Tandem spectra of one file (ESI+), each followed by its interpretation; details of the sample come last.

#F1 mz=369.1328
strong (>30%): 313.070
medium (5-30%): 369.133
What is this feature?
The ion is C21H21O6+. A better scan would help confirm this. Estimated probability 0.97.
Possible structures for C21H20O6 [M+H]+ (probability): 7-O-Methylluteone, COc1cc2occ(-c3ccc(O)cc3O)c(=O)c2c(O)c1CC=C(C)C (0.10); Glycycoumarin, COc1c(CC=C(C)C)c(O)cc2oc(=O)c(-c3ccc(O)cc3O)cc12 (0.05); not listed (0.85)
Peak formulas, by exact mass: m/z 369.133 precursor; m/z 313.070 C17H13O6+ loss of C4H8

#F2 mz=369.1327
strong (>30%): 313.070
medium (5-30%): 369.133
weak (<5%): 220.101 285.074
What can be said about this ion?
The ion is C21H21O6+. A better scan would help confirm this. Estimated probability 0.95.
Possible structures for C21H20O6 [M+H]+ (probability): 7-O-Methylluteone, COc1cc2occ(-c3ccc(O)cc3O)c(=O)c2c(O)c1CC=C(C)C (0.10); Glycycoumarin, COc1c(CC=C(C)C)c(O)cc2oc(=O)c(-c3ccc(O)cc3O)cc12 (0.05); not listed (0.85)
Peak formulas, by exact mass: m/z 369.133 precursor; m/z 313.070 C17H13O6+ loss of C4H8

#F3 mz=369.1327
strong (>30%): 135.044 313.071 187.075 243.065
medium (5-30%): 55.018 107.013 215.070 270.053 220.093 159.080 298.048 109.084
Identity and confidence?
[M+H]+ of C21H20O6; a weak lead is Anhydroicaritin, COc1ccc(-c2oc3c4c(cc(O)c3c(=O)c2O)OC(C)(C)CC4)cc1 or something close to it. Class: Flavonoids. Estimated probability 0.67.
Possible structures for C21H20O6 [M+H]+ (probability): Icaritin, COc1ccc(-c2oc3c(CC=C(C)C)c(O)cc(O)c3c(=O)c2O)cc1 (0.21); Anhydroicaritin, COc1ccc(-c2oc3c4c(cc(O)c3c(=O)c2O)OC(C)(C)CC4)cc1 (0.17); not listed (0.62)
Peak formulas, by exact mass: m/z 313.071 C17H13O6+ loss of C4H8; m/z 243.065 C14H11O4+; m/z 215.070 C13H11O3+; m/z 187.075 C12H11O2+; m/z 159.080 C11H11O+; m/z 135.044 C8H7O2+; m/z 55.018 C3H3O+
